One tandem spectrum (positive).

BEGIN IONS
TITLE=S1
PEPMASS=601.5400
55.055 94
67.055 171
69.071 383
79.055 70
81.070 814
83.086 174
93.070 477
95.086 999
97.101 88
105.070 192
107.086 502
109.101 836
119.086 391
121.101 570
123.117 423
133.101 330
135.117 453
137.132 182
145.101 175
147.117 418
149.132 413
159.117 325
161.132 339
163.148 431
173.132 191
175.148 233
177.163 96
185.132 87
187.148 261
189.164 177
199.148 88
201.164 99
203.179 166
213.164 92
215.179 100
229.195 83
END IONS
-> Small ions: 163.148 C12H19+, 161.132 C12H17+, 159.117 C12H15+, 149.132 C11H17+, 147.117 C11H15+, 123.117 C9H15+, 119.086 C9H11+, 109.101 C8H13+, 107.086 C8H11+, 105.070 C8H9+, 97.101 C7H13+, 95.086 C7H11+, 93.070 C7H9+, 83.086 C6H11+, 81.070 C6H9+, 79.055 C6H7+, 67.055 C5H7+. No confident formula. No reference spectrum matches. Retention time: 9.8 min.

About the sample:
Sample origin: Euphorbiaceae
MS platform: Q-Exactive Plus
Preparation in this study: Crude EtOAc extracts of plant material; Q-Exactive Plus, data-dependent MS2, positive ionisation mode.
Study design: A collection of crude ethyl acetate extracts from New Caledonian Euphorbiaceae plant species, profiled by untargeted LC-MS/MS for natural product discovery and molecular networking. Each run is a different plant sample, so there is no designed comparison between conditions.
Run details: material: plant crude extract; extract: ethyl acetate; method: Q-Exactive Plus, ddMS2, positive mode; setting: New Caledonia
Data set: New Caledonian Euphorbiaceae part1
